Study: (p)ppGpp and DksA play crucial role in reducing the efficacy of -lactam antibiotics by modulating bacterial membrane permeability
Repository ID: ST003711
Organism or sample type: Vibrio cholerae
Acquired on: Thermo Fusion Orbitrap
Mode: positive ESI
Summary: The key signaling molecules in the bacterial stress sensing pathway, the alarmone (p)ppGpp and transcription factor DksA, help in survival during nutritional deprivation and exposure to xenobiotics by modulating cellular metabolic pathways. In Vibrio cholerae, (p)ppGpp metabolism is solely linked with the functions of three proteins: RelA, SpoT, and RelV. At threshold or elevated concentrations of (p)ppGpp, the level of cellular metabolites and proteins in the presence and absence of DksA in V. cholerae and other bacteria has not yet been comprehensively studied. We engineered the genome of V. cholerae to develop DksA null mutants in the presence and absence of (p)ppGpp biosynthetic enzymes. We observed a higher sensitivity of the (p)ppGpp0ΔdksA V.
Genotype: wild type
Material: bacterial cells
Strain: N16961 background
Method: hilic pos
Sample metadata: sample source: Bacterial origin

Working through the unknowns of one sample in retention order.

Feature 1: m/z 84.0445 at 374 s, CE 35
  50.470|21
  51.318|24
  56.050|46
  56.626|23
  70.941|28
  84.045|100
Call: Ion formula C4H6NO+; adduct and structure open. Possibly formed in the source.

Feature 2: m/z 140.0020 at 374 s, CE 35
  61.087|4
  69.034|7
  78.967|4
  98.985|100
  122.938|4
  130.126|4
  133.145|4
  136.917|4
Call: Reads as inorganic or metal-containing ion. Confidence 0.65.

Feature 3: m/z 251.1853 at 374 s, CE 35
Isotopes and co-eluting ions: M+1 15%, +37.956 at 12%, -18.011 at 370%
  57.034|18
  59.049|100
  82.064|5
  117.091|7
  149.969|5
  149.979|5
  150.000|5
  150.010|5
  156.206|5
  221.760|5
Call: [M+H]+ of C12H26O5; best candidate, uncertain: Tetrapropylene glycol, CC(O)COC(C)COC(C)COC(C)CO. A better scan would help confirm this. Confidence 0.57.
Candidates for C12H26O5 [M+H]+, with the chance of each: 57% Tetrapropylene glycol, CC(O)COC(C)COC(C)COC(C)CO | 8% CC(O)COC(C)COCC(C)OCC(C)O | 4% CCC(O)OC(C)COCC(C)OC(O)CC | 3% 1-[2-[2-(2-hydroxypropoxy)propoxy]propoxy]propan-2-ol, CC(O)COCC(C)OCC(C)OCC(C)O | 28% none of these
Peaks: m/z 57.034 C3H5O+ | m/z 59.049 C3H7O+ | m/z 117.091 C6H13O2+

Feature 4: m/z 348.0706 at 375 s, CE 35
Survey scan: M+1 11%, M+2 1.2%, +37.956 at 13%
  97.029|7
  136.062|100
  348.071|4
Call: [M+H]+ of C10H14N5O7P; a weak lead is adenosine 5'-monophosphate, Nc1ncnc2c1ncn2C1OC(COP(=O)(O)O)C(O)C1O or something close to it. Confidence 0.64.
Candidates, with the chance of each: 43% adenosine 5'-monophosphate, Nc1ncnc2c1ncn2C1OC(COP(=O)(O)O)C(O)C1O as [M+H]+ | 11% 2'-Adenylic acid, Nc1ncnc2c1ncn2C1OC(CO)C(O)C1OP(=O)(O)O as [M+H]+ | 5% 3'-AMP, Nc1ncnc2c1ncn2C1OC(CO)C(OP(=O)(O)O)C1O as [M+H]+ | 3% Alpha-adenosine monophosphate, Nc1ncnc2ncn(C3OC(COP(=O)(O)O)C(O)C3O)c12 as [M+H]+ | 3% Nc1ncnc2c1ncn2C1OC(CO)C(O[P+](O)(O)O)C1O as [M]+ | 35% none of these
Peaks: m/z 97.029 C5H5O2+ | m/z 136.062 C5H6N5+ | m/z 348.071 precursor

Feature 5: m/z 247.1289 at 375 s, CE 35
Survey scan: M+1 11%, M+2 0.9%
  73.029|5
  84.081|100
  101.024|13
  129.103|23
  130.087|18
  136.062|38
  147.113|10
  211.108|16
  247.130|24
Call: [M+H]+ of C10H18N2O5; best candidate, uncertain: 6-amino-2-(3-carboxypropanoylamino)hexanoic acid, NCCCCC(NC(=O)CCC(=O)O)C(=O)O. Confidence 0.70.
Candidates for C10H18N2O5 [M+H]+, with the chance of each: 70% 6-amino-2-(3-carboxypropanoylamino)hexanoic acid, NCCCCC(NC(=O)CCC(=O)O)C(=O)O | 30% none of these
Peaks: m/z 73.029 C3H5O2+ | m/z 84.081 C5H10N+ | m/z 101.024 C4H5O3+ | m/z 129.103 C6H13N2O+ | m/z 130.087 C6H12NO2+ | m/z 147.113 C6H15N2O2+ | m/z 211.108 C10H15N2O3+ loss of 2 H2O | m/z 247.130 precursor

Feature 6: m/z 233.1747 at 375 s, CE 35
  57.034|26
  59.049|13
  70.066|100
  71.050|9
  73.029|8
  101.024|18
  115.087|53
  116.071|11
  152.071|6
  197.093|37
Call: Low-mass fragments fit 73.029 C3H5O2+, 71.050 C4H7O+, 70.066 C4H8N+, 59.049 C3H7O+, 57.034 C3H5O+. No formula scored well. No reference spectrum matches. The spectrum may be mixed.

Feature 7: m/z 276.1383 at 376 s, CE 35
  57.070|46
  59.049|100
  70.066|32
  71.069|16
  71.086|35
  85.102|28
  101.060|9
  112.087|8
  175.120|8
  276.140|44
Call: Likely formula C10H18N4O5 ([M+H]+, ion C10H19N4O5+). The selected precursor is its M+1 isotope peak. Confidence 0.93. The spectrum may be mixed.

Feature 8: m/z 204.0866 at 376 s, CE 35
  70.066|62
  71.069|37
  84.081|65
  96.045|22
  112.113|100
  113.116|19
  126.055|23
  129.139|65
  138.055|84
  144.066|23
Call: Ion formula probably C8H14NO5+. Confidence 0.62. The spectrum may be mixed.
Candidates, with the chance of each: 11% CC(=O)NC1C2OCC(O2)C(O)C1O as [M+H]+ | 9% N-acetylglucosamine, CC(=O)NC1C(O)OC(CO)C(O)C1O as [M+H-H2O]+ | 4% N-Acetyl-glucopyranosylamine, CC(=O)NC1OC(CO)C(O)C(O)C1O as [M+H-H2O]+ | 76% none of these
Peaks: m/z 70.066 C4H8N+ | m/z 84.081 C5H10N+ | m/z 96.045 C5H6NO+ | m/z 126.055 C6H8NO2+ loss of C2H6O3 | m/z 138.055 C7H8NO2+ loss of CH6O3 | m/z 144.066 C6H10NO3+ loss of C2H4O2

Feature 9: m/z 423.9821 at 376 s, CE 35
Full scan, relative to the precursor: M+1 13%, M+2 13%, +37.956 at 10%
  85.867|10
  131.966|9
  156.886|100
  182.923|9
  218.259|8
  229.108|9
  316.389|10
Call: Reads as inorganic or metal-containing ion. Confidence 0.65.

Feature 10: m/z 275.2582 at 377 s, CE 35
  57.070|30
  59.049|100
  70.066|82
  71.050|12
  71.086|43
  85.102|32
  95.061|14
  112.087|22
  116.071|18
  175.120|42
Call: Low-mass fragments fit 85.102 C6H13+, 71.086 C5H11+, 71.050 C4H7O+, 70.066 C4H8N+, 59.049 C3H7O+, 57.070 C4H9+. No formula scored well. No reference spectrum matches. The spectrum may be mixed.

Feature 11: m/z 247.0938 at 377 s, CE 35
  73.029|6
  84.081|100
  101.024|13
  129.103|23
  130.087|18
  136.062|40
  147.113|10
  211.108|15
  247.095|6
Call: Ion formula C10H11N6O2+; adduct and structure open. A better scan would help confirm this. The spectrum may be mixed.

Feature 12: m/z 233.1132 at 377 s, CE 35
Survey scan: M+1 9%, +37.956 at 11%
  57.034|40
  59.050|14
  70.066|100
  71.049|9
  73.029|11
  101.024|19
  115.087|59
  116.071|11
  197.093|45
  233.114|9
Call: [M+H]+ of C9H16N2O5, probably N2-Succinyl-ornithine, NCCCC(NC(=O)CCC(=O)O)C(=O)O. Class: Carboxylic acids and derivatives. Confidence 0.74.
Candidates for C9H16N2O5 [M+H]+, with the chance of each: 74% N2-Succinyl-ornithine, NCCCC(NC(=O)CCC(=O)O)C(=O)O | 26% none of these
Peaks: m/z 57.034 C3H5O+ | m/z 59.050 C3H7O+ | m/z 70.066 C4H8N+ | m/z 71.049 C4H7O+ | m/z 73.029 C3H5O2+ | m/z 101.024 C4H5O3+ | m/z 115.087 C5H11N2O+ | m/z 116.071 C5H10NO2+ | m/z 197.093 C9H13N2O3+ loss of 2 H2O | m/z 233.114 precursor

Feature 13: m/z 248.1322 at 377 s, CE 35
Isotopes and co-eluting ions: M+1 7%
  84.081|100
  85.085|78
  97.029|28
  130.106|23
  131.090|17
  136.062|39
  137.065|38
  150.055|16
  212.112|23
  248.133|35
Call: Ion formula probably C10H19N2O5+. The selected precursor is its M+1 isotope peak.

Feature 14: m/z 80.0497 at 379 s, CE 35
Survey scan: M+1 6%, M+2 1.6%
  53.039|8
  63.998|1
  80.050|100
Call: Ion formula C5H6N+; adduct and structure open. Confidence 0.98.
Peaks: m/z 53.039 C4H5+ loss of HCN | m/z 80.050 precursor

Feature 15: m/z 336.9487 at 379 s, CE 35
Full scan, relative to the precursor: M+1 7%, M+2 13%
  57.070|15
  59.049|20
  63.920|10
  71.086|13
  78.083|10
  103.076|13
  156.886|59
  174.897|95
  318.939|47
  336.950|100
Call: Mass differences fit H2O to 318.939, C6H10O5 to 174.897, C6H12O6 to 156.886. Low-mass fragments fit 103.076 C5H11O2+, 71.086 C5H11+, 59.049 C3H7O+, 57.070 C4H9+. No formula scored well. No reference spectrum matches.

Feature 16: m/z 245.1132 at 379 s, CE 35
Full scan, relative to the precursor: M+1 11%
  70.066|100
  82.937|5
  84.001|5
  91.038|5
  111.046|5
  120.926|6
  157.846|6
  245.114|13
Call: [M+H]+ of C10H16N2O5; a weak lead is Prolylglutamic acid, O=C(O)CCC(NC(=O)C1CCCN1)C(=O)O or something close to it. Class: Carboxylic acids and derivatives. A better scan would help confirm this. Confidence 0.68.
Candidates for C10H16N2O5 [M+H]+, with the chance of each: 68% Prolylglutamic acid, O=C(O)CCC(NC(=O)C1CCCN1)C(=O)O | 32% none of these
Peaks: m/z 70.066 C4H8N+ | m/z 245.114 precursor

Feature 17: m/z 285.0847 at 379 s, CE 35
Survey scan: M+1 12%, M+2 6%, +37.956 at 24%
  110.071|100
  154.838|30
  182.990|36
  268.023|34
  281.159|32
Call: Ion formula probably C10H18KN2O5+. Another ion of the same compound would help confirm this. Much of the strong signal is not assigned to this ion.

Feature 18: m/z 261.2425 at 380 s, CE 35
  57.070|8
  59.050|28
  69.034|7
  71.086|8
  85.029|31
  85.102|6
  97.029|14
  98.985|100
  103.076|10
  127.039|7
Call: Ion formula C15H33O3+; adduct and structure open. A better scan would help confirm this. Much of the strong signal is not assigned to this ion. The spectrum may be mixed.

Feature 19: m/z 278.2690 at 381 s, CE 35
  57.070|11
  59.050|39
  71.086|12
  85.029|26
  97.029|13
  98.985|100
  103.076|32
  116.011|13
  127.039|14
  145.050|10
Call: Ion formula probably C15H36NO3+. The spectrum may be mixed.

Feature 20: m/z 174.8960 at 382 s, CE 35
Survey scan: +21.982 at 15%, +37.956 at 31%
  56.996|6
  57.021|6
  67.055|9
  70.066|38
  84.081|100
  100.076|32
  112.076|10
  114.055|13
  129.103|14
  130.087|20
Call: No formula scored well. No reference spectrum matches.

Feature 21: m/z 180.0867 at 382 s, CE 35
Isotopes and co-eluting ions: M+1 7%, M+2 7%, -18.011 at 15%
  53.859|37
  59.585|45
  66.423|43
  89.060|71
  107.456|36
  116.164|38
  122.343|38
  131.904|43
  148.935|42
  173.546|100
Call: Ion formula C6H14NO5+; adduct and structure open. Much of the strong signal is not assigned to this ion.

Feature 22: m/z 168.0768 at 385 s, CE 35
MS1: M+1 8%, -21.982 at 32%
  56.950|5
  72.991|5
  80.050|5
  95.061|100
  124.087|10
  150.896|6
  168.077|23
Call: [M+H]+ of C7H9N3O2, probably Spinacine, O=C(O)C1Cc2[nH]cnc2CN1. Class: Carboxylic acids and derivatives. Confidence 0.85.
Candidates for C7H9N3O2 [M+H]+, with the chance of each: 85% Spinacine, O=C(O)C1Cc2[nH]cnc2CN1 | 15% none of these
Peaks: m/z 80.050 C5H6N+ loss of C2H4N2O2 | m/z 95.061 C5H7N2+ loss of C2H3NO2 | m/z 124.087 C6H10N3+ loss of CO2 | m/z 168.077 precursor

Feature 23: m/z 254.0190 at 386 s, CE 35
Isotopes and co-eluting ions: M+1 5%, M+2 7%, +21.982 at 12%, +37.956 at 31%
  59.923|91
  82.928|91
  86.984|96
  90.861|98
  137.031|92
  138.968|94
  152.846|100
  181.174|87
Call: Ion formula probably C5H14KNO6P+. Another ion of the same compound would help confirm this. Much of the strong signal is not assigned to this ion.

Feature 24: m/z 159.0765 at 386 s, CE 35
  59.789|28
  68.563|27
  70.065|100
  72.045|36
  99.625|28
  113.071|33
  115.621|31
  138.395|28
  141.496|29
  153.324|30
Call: Likely formula C6H10N2O3 ([M+H]+, ion C6H11N2O3+). Much of the strong signal is not assigned to this ion. The spectrum may be mixed.

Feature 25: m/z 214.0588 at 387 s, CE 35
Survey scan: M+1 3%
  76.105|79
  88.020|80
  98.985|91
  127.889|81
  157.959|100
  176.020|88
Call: Ion formula probably C6H13KN3O3+. Another ion of the same compound would help confirm this. Much of the strong signal is not assigned to this ion.

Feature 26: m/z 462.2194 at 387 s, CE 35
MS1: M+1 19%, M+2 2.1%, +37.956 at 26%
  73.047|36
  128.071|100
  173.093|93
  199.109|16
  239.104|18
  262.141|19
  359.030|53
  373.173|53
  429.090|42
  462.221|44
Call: [M+H]+ of C18H31N5O9; a weak lead is Ala-gamma-Glu-meso-Dap-Ala, CC(N)C(=O)NC(CCC(=O)NC(CCCC(N)C(=O)O)C(=O)NC(C)C(=O)O)C(=O)O or something close to it. Class: Carboxylic acids and derivatives. Confidence 0.67.
Candidates for C18H31N5O9 [M+H]+, with the chance of each: 67% Ala-gamma-Glu-meso-Dap-Ala, CC(N)C(=O)NC(CCC(=O)NC(CCCC(N)C(=O)O)C(=O)NC(C)C(=O)O)C(=O)O | 33% none of these
Peaks: m/z 128.071 C6H10NO2+ | m/z 173.093 C7H13N2O3+ | m/z 199.109 C9H15N2O3+ | m/z 239.104 C11H15N2O4+ | m/z 262.141 C10H20N3O5+ | m/z 373.173 C15H25N4O7+ loss of C3H7NO2 | m/z 462.221 precursor

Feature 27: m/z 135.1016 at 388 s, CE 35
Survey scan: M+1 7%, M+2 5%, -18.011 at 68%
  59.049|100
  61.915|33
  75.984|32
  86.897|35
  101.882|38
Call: Likely formula C6H14O3 ([M+H]+, ion C6H15O3+). Much of the strong signal is not assigned to this ion.

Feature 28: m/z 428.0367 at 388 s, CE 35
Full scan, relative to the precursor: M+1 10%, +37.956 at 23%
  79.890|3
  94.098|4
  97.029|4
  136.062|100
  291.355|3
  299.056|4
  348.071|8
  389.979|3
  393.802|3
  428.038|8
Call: [M+H]+ of C10H15N5O10P2; best candidate, uncertain: Adenosine 5'-diphosphate, Nc1ncnc2c1ncn2C1OC(COP(=O)(O)OP(=O)(O)O)C(O)C1O. Confidence 0.69.
Candidates for C10H15N5O10P2 [M+H]+, with the chance of each: 69% Adenosine 5'-diphosphate, Nc1ncnc2c1ncn2C1OC(COP(=O)(O)OP(=O)(O)O)C(O)C1O | 5% Adenosine 3',5'-diphosphate, Nc1ncnc2c1ncn2C1OC(COP(=O)(O)O)C(OP(=O)(O)O)C1O | 26% none of these
Peaks: m/z 97.029 C5H5O2+ | m/z 136.062 C5H6N5+ | m/z 348.071 C10H15N5O7P+ loss of HPO3 | m/z 428.038 precursor

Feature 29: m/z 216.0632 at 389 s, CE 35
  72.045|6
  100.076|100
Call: Likely formula C5H14NO6P ([M+H]+, ion C5H15NO6P+). Confidence 0.85. The spectrum may be mixed.
Candidates for C5H14NO6P [M+H]+, with the chance of each: 39% CC(NCCOP(=O)(O)O)C(O)O | 19% glycerol-3-phosphoethanolamine, NCCOP(=O)(O)OCC(O)CO | 3% glycerylphosphorylethanolamine, O=P(O)(O)N(CCO)CC(O)CO | 39% none of these
Peaks: m/z 72.045 C3H6NO+ | m/z 100.076 C5H10NO+

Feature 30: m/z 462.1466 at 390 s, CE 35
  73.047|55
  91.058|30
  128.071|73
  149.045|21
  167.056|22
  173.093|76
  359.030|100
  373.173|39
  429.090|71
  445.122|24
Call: Reads as siloxane background ion. Confidence 0.95. The spectrum may be mixed.

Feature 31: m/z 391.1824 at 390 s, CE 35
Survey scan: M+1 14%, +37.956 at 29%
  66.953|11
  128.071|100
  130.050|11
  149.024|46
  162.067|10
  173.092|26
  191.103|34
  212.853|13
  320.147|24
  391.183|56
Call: [M+H]+ of C15H26N4O8; a weak lead is alanyl-gamma-glutamyl-meso-diaminopimelic acid, CC(N)C(=O)NC(CCC(=O)NC(CCCC(N)C(=O)O)C(=O)O)C(=O)O or something close to it. Confidence 0.59.
Candidates for C15H26N4O8 [M+H]+, with the chance of each: 59% alanyl-gamma-glutamyl-meso-diaminopimelic acid, CC(N)C(=O)NC(CCC(=O)NC(CCCC(N)C(=O)O)C(=O)O)C(=O)O | 41% none of these
Peaks: m/z 128.071 C6H10NO2+ | m/z 130.050 C5H8NO3+ | m/z 149.024 C8H5O3+ | m/z 162.067 C8H8N3O+ | m/z 173.092 C7H13N2O3+ | m/z 191.103 C7H15N2O4+ | m/z 320.147 C12H22N3O7+ loss of C3H5NO | m/z 391.183 precursor

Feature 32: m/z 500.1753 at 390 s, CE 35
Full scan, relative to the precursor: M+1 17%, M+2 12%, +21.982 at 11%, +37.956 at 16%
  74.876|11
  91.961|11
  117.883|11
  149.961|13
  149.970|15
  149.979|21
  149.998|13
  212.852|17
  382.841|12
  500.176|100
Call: Ion formula C18H31KN5O9+; adduct and structure open. Another ion of the same compound would help confirm this.

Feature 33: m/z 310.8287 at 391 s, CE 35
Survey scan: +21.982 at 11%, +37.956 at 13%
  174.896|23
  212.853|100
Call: Reads as inorganic or metal-containing ion. Confidence 0.65.

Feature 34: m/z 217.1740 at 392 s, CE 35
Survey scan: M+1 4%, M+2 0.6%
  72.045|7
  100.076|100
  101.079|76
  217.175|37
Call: [M+H]+ of C10H21N3O2; best candidate, uncertain: N-[3-(3-acetamidopropylamino)propyl]acetamide, CC(=O)NCCCNCCCNC(C)=O. The selected precursor is its M+1 isotope peak. Confidence 0.60.
